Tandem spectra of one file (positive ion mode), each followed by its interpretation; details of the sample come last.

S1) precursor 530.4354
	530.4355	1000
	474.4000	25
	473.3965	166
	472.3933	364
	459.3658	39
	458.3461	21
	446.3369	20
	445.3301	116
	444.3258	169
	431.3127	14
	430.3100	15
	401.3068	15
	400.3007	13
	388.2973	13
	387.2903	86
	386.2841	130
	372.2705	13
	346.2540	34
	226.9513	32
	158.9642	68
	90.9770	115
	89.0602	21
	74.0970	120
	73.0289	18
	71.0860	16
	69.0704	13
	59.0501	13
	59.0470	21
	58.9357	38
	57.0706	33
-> Small ions: 89.0602 C4H9O2+, 74.0970 C4H12N+. No formula scored well. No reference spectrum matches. Retention 11.8 min.

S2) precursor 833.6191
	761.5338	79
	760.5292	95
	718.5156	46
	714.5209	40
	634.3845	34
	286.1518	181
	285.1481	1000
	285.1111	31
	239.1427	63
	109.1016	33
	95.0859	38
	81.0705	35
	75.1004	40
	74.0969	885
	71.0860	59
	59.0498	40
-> Small ions: 74.0969 C4H12N+, 71.0860 C5H11+. No formula scored well. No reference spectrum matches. Retention 11.8 min.

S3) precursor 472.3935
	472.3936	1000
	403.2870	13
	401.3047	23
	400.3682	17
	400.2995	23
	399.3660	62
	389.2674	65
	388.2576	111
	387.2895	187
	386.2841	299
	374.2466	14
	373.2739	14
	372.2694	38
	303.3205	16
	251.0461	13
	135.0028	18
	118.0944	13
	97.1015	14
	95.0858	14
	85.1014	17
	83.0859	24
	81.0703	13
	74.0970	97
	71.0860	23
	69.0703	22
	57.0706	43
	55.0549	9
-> Small ions: 85.1014 C6H13+, 83.0859 C6H11+, 74.0970 C4H12N+, 71.0860 C5H11+, 69.0703 C5H9+. No formula scored well. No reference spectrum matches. Retention 11.8 min.

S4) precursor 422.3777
	422.3776	1000 C30H48N+ precursor
	351.2886	17
	350.2835	16
	338.2776	7
	337.2724	47
	336.2682	130 C24H34N+ loss of C6H14
	323.2559	6
	322.2519	12
	176.1434	9 C12H18N+
	162.1279	17 C11H16N+
	149.1148	7
	148.1120	72 C10H14N+
	135.0998	11
	134.0965	106 C9H12N+
	120.0809	16 C8H10N+
	109.1013	7 C8H13+
	106.0655	9 C7H8N+
	97.1015	5 C7H13+
	95.0859	8 C7H11+
	89.0600	6
	85.1015	7 C6H13+
	83.0860	6 C6H11+
	81.0704	7 C6H9+
	74.0971	10 C4H12N+
	71.0862	11 C5H11+
	69.0705	10 C5H9+
	62.0607	5
	57.0706	11 C4H9+
-> Composition C30H48N+; not identified further. A better scan would help confirm this. Confidence 0.96. Retention 11.8 min.

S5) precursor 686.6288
	669.6204	65
	668.6157	143
	650.6107	101 C41H80NO4+ loss of 2 H2O
	632.6005	60 C41H78NO3+ loss of 3 H2O
	300.2891	107
	286.2737	93 C17H36NO2+
	283.2823	73
	282.2789	338 C18H36NO+
	269.2660	82
	268.2632	337 C17H34NO+
	264.2684	242 C18H34N+
	252.2686	62 C17H34N+
	250.2526	185 C17H32N+
	238.2522	67
	191.1797	62 C14H23+
	164.0928	220 C6H14NO4+
	135.1169	71 C10H15+
	121.1012	88
	109.1015	129 C8H13+
	97.1015	98 C7H13+
	95.0859	260 C7H11+
	93.0704	104 C7H9+
	89.0601	96
	86.0606	122 C4H8NO+
	83.0860	150 C6H11+
	81.0704	233 C6H9+
	79.0548	70 C6H7+
	74.0970	433 C4H12N+
	71.0861	135 C5H11+
	69.0704	143 C5H9+
	67.0549	147 C5H7+
	60.0451	1000 C2H6NO+
	59.0498	71 C3H7O+
	57.0705	243 C4H9+
	56.0502	82 C3H6N+
	55.0549	104 C4H7+
-> Tentatively the lipid Cer 41:0;O5 (C41H83NO6, [M+H]+). Confidence 0.51. Retention 11.8 min.

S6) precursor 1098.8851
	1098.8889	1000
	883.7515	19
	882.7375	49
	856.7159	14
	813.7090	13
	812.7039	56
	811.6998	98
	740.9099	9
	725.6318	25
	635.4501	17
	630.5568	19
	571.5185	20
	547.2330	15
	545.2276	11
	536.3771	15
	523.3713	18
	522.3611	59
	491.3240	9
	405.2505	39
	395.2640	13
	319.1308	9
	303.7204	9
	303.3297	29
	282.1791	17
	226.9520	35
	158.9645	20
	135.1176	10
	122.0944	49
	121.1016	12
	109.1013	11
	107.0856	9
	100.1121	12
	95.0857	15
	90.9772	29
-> Small ions: 109.1013 C8H13+, 107.0856 C8H11+, 100.1121 C6H14N+, 95.0857 C7H11+. No formula scored well. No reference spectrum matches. Retention 11.8 min.

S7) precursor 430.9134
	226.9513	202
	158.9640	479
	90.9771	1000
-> Likely salt cluster ion: C6H6O12Na7+. Confidence 0.84. Retention 11.8 min.

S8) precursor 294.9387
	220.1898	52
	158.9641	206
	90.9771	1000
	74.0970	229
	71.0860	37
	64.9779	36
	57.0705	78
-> Reads as inorganic or metal-containing ion. Confidence 0.80. Retention 11.8 min.

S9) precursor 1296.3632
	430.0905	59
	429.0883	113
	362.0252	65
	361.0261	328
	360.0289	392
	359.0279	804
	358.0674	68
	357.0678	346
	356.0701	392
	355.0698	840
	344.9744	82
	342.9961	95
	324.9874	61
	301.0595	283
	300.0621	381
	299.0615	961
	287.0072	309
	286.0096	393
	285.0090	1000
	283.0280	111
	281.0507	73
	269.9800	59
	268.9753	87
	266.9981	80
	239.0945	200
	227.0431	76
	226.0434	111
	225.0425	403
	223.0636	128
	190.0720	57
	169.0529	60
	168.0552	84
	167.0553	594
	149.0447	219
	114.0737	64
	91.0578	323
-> Reads as siloxane background ion. Confidence 0.95. Retention 11.8 min.

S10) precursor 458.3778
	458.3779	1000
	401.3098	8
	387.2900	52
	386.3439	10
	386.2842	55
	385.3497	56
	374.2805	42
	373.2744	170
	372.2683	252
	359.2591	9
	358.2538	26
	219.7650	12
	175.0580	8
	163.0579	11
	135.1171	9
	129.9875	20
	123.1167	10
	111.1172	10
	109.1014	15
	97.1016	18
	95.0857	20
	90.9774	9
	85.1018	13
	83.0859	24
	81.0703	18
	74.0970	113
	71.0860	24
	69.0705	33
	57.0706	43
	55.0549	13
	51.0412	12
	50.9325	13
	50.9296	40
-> Small ions: 109.1014 C8H13+, 97.1016 C7H13+, 95.0857 C7H11+, 83.0859 C6H11+, 81.0703 C6H9+, 74.0970 C4H12N+, 71.0860 C5H11+, 69.0705 C5H9+. No formula scored well. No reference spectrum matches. Retention 11.8 min.

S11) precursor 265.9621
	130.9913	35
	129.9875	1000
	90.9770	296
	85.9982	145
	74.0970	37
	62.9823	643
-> Reads as inorganic or metal-containing ion. Confidence 0.80. Retention 11.8 min.

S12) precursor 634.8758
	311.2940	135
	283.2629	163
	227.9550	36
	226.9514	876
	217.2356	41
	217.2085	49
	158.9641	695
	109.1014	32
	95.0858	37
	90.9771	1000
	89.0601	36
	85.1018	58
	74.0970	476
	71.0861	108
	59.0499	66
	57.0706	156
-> Reads as inorganic or metal-containing ion. A better scan would help confirm this. Confidence 0.78. Retention 11.8 min.

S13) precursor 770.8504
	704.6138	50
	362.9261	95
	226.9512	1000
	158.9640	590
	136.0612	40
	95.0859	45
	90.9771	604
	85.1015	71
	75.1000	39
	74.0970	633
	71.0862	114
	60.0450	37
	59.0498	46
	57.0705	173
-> Small ions: 85.1015 C6H13+, 74.0970 C4H12N+. No formula scored well. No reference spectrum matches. Retention 11.8 min.

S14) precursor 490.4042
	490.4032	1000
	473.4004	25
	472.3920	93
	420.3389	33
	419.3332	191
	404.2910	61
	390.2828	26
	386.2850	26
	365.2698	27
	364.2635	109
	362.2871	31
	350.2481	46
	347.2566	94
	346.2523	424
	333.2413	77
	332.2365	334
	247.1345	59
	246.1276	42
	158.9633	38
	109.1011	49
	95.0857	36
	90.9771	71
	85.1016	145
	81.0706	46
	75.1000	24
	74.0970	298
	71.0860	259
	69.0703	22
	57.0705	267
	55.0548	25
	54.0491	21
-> Small ions: 109.1011 C8H13+, 95.0857 C7H11+, 85.1016 C6H13+, 71.0860 C5H11+, 69.0703 C5H9+, 55.0548 C4H7+. No formula scored well. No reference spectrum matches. Retention 11.8 min.

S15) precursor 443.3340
	443.3347	1000 C23H48NaO6+ precursor
	395.3635	18
	371.3335	57
	219.2102	17 C16H27+
	217.1032	20
	203.0889	26 C7H16NaO5+
	190.9354	14
	189.0749	21
	175.0571	26 C5H12NaO5+
	163.0583	25
	161.1313	17
	161.0417	17 C4H10NaO5+
	123.1173	36 C9H15+
	109.1014	27 C8H13+
	107.0859	23 C8H11+
	97.1016	36 C7H13+
	95.0859	48 C7H11+
	91.0581	16
	90.9767	21
	83.0861	36 C6H11+
	83.0380	14
	81.0702	26 C6H9+
	74.0970	248
	73.0288	30 C3H5O2+
	71.0860	23 C5H11+
	69.0704	45 C5H9+
	59.0139	13
	57.0706	61 C4H9+
	55.0550	32 C4H7+
-> Ion C23H48NaO6+, likely [M+Na]+ of C23H48O6; structure open. Class: Organooxygen compounds. Another ion of the same compound would help confirm this. Confidence 0.88. Retention 11.8 min.

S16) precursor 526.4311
	442.3046	35
	441.2972	46
	440.2934	96
	327.2006	38
	177.1119	122
	134.0894	33
	133.0860	511
	90.9771	36
	90.0634	40
	89.0602	1000
	87.0443	36
	85.1016	45 C6H13+
	74.0969	200
	71.0862	101 C5H11+
	59.0498	41 C3H7O+
	57.0706	159 C4H9+
-> Tentatively CCCCCCCCCCCCCOCCOCCOCCOCCOCCOCCOCCO or a related isomer (C27H56O8, [M+NH4]+). Confidence 0.52. Retention 11.8 min.
Ranked candidates for C27H56O8 [M+NH4]+: CCCCCCCCCCCCCOCCOCCOCCOCCOCCOCCOCCO (0.39); CC(C)CCCCCCCCCCOCCOCCOCCOCCOCCOCCOCCO (0.04); not listed (0.57)

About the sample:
Source given for the study: environmental samples
MS platform: Q Exactive HF
Preparation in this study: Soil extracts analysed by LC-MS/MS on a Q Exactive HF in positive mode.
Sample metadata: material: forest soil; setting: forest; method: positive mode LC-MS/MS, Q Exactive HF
Title: Tuebingen Forest Soil Meta-Metabolome
